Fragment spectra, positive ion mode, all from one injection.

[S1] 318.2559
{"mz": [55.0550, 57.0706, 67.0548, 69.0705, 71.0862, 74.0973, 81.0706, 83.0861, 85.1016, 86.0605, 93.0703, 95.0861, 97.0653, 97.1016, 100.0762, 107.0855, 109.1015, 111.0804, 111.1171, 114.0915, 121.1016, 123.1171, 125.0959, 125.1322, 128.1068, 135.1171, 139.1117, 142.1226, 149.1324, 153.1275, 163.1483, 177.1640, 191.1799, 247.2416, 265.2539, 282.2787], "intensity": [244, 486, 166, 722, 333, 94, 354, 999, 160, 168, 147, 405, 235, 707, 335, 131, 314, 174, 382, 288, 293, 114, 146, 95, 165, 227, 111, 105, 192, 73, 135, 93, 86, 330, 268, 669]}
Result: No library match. Formula: undetermined. Fragments with one fitting formula: 163.1483 C12H19+, 153.1275 C10H17O+, 139.1117 C9H15O+, 135.1171 C10H15+, 123.1171 C9H15+, 121.1016 C9H13+, 114.0915 C6H12NO+, 111.1171 C8H15+, 111.0804 C7H11O+, 109.1015 C8H13+, 107.0855 C8H11+, 100.0762 C5H10NO+, 97.1016 C7H13+, 97.0653 C6H9O+, 95.0861 C7H11+, 93.0703 C7H9+, 86.0605 C4H8NO+, 85.1016 C6H13+, 83.0861 C6H11+, 81.0706 C6H9+, 69.0705 C5H9+, 67.0548 C5H7+. Elutes at 652 s.

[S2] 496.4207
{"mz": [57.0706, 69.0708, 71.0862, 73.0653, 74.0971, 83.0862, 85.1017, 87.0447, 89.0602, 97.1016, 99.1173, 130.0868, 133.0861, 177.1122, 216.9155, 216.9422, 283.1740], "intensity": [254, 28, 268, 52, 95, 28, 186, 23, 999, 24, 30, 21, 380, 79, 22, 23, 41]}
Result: Tentatively 3,6,9,12,15,18-Hexaoxadotriacontan-1-ol, CCCCCCCCCCCCCCOCCOCCOCCOCCOCCOCCO or a related isomer (C26H54O7, [M+NH4]+). Confidence 0.58. Elutes at 656 s.
Candidates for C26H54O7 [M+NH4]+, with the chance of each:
  3,6,9,12,15,18-Hexaoxadotriacontan-1-ol, CCCCCCCCCCCCCCOCCOCCOCCOCCOCCOCCO: 58%
  none of these: 42%
Peak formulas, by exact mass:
  85.1017 = C6H13+
  73.0653 = C4H9O+
  71.0862 = C5H11+
  57.0706 = C4H9+

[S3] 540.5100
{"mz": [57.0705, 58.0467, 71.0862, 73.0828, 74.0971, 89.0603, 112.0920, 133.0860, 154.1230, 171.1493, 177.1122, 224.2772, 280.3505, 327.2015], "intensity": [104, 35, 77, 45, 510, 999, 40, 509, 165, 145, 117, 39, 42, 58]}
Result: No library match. Formula: undetermined. Fragments with one fitting formula: 171.1493 C9H19N2O+, 154.1230 C9H16NO+, 133.0860 C6H13O3+, 89.0603 C4H9O2+, 74.0971 C4H12N+, 71.0862 C5H11+, 57.0705 C4H9+. Often a marker: 133.0860 (polyethylene glycol unit), 89.0603 (polyethylene glycol unit); isomers are possible. Elutes at 657 s.

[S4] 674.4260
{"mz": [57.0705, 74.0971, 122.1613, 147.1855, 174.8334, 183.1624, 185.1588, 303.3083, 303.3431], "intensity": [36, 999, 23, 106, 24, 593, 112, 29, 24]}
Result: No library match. Candidate ion formulas, none certain: C38H60NO9+, score 0.42. Fragments with one fitting formula: 74.0971 C4H12N+. Elutes at 659 s.

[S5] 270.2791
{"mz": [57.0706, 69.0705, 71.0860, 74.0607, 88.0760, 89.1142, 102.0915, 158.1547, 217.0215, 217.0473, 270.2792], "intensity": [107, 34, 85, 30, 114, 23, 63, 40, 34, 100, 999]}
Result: Tentatively Heptadecanamide, CCCCCCCCCCCCCCCCC(N)=O or a related isomer (C17H35NO, [M+H]+). Confidence 0.55. Elutes at 659 s.
Candidates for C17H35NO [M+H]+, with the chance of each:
  Heptadecanamide, CCCCCCCCCCCCCCCCC(N)=O: 55%
  none of these: 45%
Peak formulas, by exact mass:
  270.2792 = C17H36NO+ precursor
  158.1547 = C9H20NO+
  102.0915 = C5H12NO+
  88.0760 = C4H10NO+
  74.0607 = C3H8NO+
  71.0860 = C5H11+
  69.0705 = C5H9+
  57.0706 = C4H9+

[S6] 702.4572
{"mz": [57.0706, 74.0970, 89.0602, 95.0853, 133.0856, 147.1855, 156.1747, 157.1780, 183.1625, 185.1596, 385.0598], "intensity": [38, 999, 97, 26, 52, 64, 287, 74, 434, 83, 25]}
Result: Best ion formula, uncertain: C40H64NO9+. This ion alone may not settle the call. Confidence 0.53. Elutes at 661 s.
Peak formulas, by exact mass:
  156.1747 = C10H22N+
  74.0970 = C4H12N+

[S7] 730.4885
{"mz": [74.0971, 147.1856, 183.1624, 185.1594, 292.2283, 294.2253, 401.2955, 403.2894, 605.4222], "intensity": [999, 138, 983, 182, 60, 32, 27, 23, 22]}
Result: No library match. Candidate ion formulas, none certain: C42H68NO9+, score 0.52. Top candidate: [M+H]+ of C42H67NO9. Assuming C42H68NO9+: assigned ions: 292.2283 C18H30NO2+, 74.0971 C4H12N+. Elutes at 662 s.

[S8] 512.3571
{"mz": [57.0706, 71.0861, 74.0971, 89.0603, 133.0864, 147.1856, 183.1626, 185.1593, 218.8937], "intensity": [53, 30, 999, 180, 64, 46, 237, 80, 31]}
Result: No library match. Candidate ion formulas, none certain: C28H50NO7+, score 0.32. Fragments with one fitting formula: 133.0864 C6H13O3+, 89.0603 C4H9O2+, 74.0971 C4H12N+. Often a marker: 89.0603 (polyethylene glycol unit); isomers are possible. Elutes at 662 s.

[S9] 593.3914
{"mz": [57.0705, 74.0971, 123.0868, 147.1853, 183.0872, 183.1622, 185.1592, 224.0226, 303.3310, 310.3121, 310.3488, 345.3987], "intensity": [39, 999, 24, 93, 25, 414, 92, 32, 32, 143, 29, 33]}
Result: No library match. Candidate ion formulas, none certain: C31H53N4O7+, score 0.15. Fragments with one fitting formula: 74.0971 C4H12N+. Elutes at 663 s.

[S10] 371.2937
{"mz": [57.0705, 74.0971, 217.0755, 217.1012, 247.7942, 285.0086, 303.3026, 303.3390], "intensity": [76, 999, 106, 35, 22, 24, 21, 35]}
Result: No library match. Formula: undetermined. Fragments with one fitting formula: 74.0971 C4H12N+, 57.0705 C4H9+. Elutes at 663 s.

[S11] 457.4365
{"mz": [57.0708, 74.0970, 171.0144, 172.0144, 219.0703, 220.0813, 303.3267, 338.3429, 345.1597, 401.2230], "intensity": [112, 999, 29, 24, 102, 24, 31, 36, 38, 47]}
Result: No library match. Candidate ion formulas, none certain: C27H57N2O3+, score 0.42. Fragments with one fitting formula: 74.0970 C4H12N+. Elutes at 665 s.

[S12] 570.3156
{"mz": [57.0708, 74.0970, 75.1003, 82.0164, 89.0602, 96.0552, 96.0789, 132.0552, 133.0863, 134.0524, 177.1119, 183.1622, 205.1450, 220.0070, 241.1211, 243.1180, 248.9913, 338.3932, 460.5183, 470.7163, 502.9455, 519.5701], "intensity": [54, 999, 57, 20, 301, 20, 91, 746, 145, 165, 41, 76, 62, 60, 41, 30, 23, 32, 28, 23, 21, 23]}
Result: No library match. Formula: undetermined. Fragments with one fitting formula: 133.0863 C6H13O3+, 89.0602 C4H9O2+, 74.0970 C4H12N+. Often a marker: 89.0602 (polyethylene glycol unit); isomers are possible. Elutes at 671 s.

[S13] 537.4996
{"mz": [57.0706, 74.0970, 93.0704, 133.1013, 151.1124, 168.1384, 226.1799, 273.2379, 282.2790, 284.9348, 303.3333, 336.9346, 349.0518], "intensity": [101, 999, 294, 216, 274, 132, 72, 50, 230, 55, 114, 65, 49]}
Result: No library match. Candidate ion formulas, none certain: C33H65N2O3+, score 0.69. Top candidate: [M+H]+ of C33H64N2O3. Assuming C33H65N2O3+: assigned ions: 168.1384 C10H18NO+, 151.1124 C10H15O+, 133.1013 C10H13+, 93.0704 C7H9+, 74.0970 C4H12N+, 57.0706 C4H9+. Elutes at 679 s.

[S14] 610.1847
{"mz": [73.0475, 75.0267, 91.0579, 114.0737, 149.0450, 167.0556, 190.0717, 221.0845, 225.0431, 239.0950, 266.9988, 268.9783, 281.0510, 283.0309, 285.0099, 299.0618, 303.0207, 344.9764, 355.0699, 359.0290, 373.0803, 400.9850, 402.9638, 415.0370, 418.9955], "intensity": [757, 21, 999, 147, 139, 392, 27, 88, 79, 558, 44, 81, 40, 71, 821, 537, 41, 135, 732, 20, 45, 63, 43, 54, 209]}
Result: Likely siloxane background ion. Confidence 0.95. Elutes at 682 s.

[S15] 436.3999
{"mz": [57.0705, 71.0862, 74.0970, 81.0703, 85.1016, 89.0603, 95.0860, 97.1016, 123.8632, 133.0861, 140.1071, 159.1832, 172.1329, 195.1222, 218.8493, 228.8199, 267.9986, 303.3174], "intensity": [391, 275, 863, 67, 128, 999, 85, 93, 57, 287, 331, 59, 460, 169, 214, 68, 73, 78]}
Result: Best ion formula, uncertain: C24H54NO5+. Confidence 0.81. Elutes at 683 s.
Peak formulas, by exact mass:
  172.1329 = C9H18NO2+
  97.1016 = C7H13+
  95.0860 = C7H11+
  85.1016 = C6H13+
  81.0703 = C6H9+
  71.0862 = C5H11+
  57.0705 = C4H9+

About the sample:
Source given for the study: environmental samples
MS platform: Q Exactive HF
Preparation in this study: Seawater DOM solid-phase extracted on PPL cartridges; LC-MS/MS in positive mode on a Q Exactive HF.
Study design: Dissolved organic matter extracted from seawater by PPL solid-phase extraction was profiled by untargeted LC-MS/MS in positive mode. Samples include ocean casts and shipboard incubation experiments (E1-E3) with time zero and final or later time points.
Method: LC-MS/MS positive mode, Q Exactive HF
Setting: incubation experiment E2
Extract: PPL solid-phase extraction
Material: seawater dissolved organic matter
Data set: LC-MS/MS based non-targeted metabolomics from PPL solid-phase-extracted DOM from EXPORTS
